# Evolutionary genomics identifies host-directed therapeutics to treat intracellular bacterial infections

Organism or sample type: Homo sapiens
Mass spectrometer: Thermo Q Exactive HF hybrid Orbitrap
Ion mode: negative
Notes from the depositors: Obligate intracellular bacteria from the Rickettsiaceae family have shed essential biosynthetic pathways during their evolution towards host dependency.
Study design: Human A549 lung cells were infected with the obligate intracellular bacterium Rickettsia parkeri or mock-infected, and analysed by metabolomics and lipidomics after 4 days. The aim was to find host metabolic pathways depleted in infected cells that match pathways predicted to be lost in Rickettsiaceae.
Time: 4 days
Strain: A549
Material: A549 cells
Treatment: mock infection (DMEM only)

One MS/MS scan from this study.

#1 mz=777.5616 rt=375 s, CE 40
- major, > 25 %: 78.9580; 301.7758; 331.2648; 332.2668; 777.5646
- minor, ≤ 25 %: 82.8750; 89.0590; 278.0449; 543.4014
Best ion formula, uncertain: C45H79NO7P-. The selected precursor is its M+1 isotope peak.
